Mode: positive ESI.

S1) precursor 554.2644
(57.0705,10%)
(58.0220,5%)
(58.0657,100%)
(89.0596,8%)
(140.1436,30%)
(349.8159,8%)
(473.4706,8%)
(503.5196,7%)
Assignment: By mass alone: 140.1436 C9H18N+, 89.0596 C4H9O2+, 58.0657 C3H8N+. Observed at 6.3 min.

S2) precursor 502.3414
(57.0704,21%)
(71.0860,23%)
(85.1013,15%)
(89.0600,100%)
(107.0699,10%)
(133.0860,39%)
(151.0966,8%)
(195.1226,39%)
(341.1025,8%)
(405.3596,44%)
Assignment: Tentatively CCCCCCCCCCCCCCCOCCOCCOCCOCCOS(=O)(=O)O or a related isomer (C23H48O8S, [M+NH4]+). Class: Organic sulfuric acids and derivatives. (p = 0.61). Observed at 6.3 min.
Structure candidates for C23H48O8S [M+NH4]+, most likely first: CCCCCCCCCCCCCCCOCCOCCOCCOCCOS(=O)(=O)O, p=61%; something else, p=39%
Annotated peaks: m/z 195.1226 C8H19O5+; m/z 151.0966 C6H15O4+; m/z 133.0860 C6H13O3+; m/z 107.0699 C4H11O3+; m/z 89.0600 C4H9O2+; m/z 85.1013 C6H13+; m/z 71.0860 C5H11+; m/z 57.0704 C4H9+

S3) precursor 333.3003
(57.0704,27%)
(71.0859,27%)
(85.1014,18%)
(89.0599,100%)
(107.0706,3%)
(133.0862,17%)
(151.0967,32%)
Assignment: Tentatively 2-[2-(2-tridecoxyethoxy)ethoxy]ethanol, CCCCCCCCCCCCCOCCOCCOCCO or a related isomer (C19H40O4, [M+H]+). Class: Organooxygen compounds. (p = 0.65). Observed at 6.3 min.
Structure candidates for C19H40O4 [M+H]+, most likely first: 2-[2-(2-tridecoxyethoxy)ethoxy]ethanol, CCCCCCCCCCCCCOCCOCCOCCO, p=65%; 2-[2-[2-(11-methyldodecoxy)ethoxy]ethoxy]ethanol, CC(C)CCCCCCCCCCOCCOCCOCCO, p=4%; something else, p=31%
Annotated peaks: m/z 151.0967 C6H15O4+; m/z 85.1014 C6H13+; m/z 71.0859 C5H11+; m/z 57.0704 C4H9+

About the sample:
Sample origin: Homo sapiens
Mass spectrometer: Q Exactive
This injection: material: skin swab
Study: Pharm vs Control Skin study
